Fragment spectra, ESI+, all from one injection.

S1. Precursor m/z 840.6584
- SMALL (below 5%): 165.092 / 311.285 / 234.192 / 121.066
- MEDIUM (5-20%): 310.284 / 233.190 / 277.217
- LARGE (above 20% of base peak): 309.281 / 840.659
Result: C48H90NO10+; most likely C48H86O10 as [M+NH4]+. No structure assigned. Confidence 0.76. Retention time: 12.2 min.
Peak formulas, by exact mass: 840.659: C48H90NO10+ (precursor) | 309.281: C20H37O2+ | 277.217: C18H29O2+ | 233.190: C16H25O+
Structure candidates for C48H86O10 [M+NH4]+, most likely first: CCCCCCCCC=CCCCCCCCC(=O)OCCOCCOCCOCCOCCOCCOCCOCCOc1ccc(CCCCCCCC)cc1 (in silico) (22%) | none of these (78%)

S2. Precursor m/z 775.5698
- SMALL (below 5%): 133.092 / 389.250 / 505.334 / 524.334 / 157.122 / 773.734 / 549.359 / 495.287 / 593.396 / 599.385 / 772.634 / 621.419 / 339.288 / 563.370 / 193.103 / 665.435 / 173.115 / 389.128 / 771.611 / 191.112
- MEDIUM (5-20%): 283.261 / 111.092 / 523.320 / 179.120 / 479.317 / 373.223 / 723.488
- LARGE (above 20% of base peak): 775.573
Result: Tentative composition C44H80NaO9+. Another ion of the same compound would help confirm this. Retention time: 12.2 min.

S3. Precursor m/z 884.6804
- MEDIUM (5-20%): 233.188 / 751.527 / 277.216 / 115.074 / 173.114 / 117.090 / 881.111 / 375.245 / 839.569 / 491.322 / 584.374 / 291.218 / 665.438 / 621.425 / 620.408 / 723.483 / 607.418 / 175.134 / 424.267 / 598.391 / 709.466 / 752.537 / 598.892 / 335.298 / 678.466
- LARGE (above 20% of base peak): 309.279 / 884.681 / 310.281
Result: C50H94NO11+; most likely C50H90O11 as [M+NH4]+. No structure assigned. Likely class: Benzene and substituted derivatives. A better scan would help confirm this. Confidence 0.75. Retention time: 12.2 min.
Peak formulas, by exact mass: 884.681: C50H94NO11+ (precursor) | 598.391: C32H56NO9+ | 491.322: C25H47O9+ | 309.279: C20H37O2+ | 277.216: C18H29O2+ | 175.134: C9H19O3+ | 117.090: C6H13O2+ | 115.074: C6H11O2+
Structure candidates for C50H90O11 [M+NH4]+, most likely first: CCCCCCCCC=CCCCCCCCC(=O)OCCOCCOCCOCCOCCOCCOCCOCCOCCOc1ccc(CCCCCCCC)cc1 (in silico) (14%) | none of these (86%)

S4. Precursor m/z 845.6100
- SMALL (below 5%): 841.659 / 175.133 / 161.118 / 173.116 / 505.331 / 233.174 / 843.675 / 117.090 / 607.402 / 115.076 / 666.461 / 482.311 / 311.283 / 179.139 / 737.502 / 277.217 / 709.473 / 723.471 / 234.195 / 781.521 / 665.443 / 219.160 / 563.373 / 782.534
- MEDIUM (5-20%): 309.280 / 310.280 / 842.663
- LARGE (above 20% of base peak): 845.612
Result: Tentative composition C48H86NaO10+. Another ion of the same compound would help confirm this. Retention time: 12.2 min.

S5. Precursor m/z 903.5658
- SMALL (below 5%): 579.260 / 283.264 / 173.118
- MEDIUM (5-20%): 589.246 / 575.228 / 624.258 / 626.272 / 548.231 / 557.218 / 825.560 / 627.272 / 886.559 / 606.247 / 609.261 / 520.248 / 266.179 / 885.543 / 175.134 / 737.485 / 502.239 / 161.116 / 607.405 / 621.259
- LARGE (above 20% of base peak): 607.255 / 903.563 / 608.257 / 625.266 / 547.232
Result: Tentative composition C55H75N4O7+. A better scan would help confirm this. Confidence 0.76. Retention time: 12.2 min.
Peak formulas, by exact mass: 903.563: C55H75N4O7+ (precursor) | 625.266: C35H37N4O7+ | 624.258: C35H36N4O7+• | 621.259: C37H37N2O7+ | 607.255: C35H35N4O6+ | 606.247: C37H36NO7+ | 589.246: C35H33N4O5+ | 579.260: C34H35N4O5+ | 575.228: C34H31N4O5+ | 548.231: C34H32N2O5+• | 547.232: C33H31N4O4+ | 520.248: C34H34NO4+ | 502.239: C34H32NO3+ | 283.264: C18H35O2+ | 173.118: C9H17O3+
Structure candidates for C55H74N4O7 [M+H]+, most likely first: C=Cc1c(C)c2cc3nc(c4c5nc(cc6[nH]c(cc1[nH]2)c(C)c6CC)C(C)=C5C(=O)OC4(O)C(=O)OC)C(CCC(=O)OCC=C(C)CCCC(C)CCCC(C)CCCC(C)C)C3C (16%) | none of these (84%)

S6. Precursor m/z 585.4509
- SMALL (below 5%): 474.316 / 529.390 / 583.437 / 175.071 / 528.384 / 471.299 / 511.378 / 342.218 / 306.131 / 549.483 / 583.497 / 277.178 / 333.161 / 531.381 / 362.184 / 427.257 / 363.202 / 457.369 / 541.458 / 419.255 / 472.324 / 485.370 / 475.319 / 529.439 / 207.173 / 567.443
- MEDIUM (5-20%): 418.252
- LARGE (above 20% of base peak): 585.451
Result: Tentative composition C35H62NaO5+. Another ion of the same compound would help confirm this. Retention time: 12.3 min.

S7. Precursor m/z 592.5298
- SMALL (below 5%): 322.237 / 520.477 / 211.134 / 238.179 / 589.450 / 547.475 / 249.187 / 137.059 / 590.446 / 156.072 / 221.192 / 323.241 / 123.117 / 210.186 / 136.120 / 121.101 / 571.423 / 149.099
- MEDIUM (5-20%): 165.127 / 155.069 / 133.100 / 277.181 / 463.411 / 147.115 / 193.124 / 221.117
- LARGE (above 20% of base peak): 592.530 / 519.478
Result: Tentative composition C37H70NO4+. Confidence 0.57. Retention time: 12.2 min.
Peak formulas, by exact mass: 592.530: C37H70NO4+ (precursor) | 547.475: C35H63O4+ (C2H7N lost) | 519.478: C34H63O3+ (C3H7NO lost) | 463.411: C30H55O3+ (C7H15NO lost) | 322.237: C19H32NO3+ | 277.181: C17H25O3+ | 238.179: C14H24NO2+ | 221.117: C13H17O3+ | 211.134: C15H17N+• | 210.186: C13H24NO+ | 165.127: C11H17O+ | 155.069: C8H11O3+ | 137.059: C8H9O2+ | 133.100: C10H13+ | 123.117: C9H15+ | 121.101: C9H13+

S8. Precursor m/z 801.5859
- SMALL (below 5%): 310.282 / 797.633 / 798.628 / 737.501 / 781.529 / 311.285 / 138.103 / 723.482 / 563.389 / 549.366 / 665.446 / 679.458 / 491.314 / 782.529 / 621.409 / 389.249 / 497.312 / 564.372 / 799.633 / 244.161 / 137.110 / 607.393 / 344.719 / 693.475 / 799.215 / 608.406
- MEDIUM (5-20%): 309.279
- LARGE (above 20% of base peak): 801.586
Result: Tentative composition C46H82NaO9+. Another ion of the same compound would help confirm this. Retention time: 12.3 min.

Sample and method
Sample origin: Cyanobacteria
Instrument: maXis
Study: Cyanobacteria Plate 32 33 34
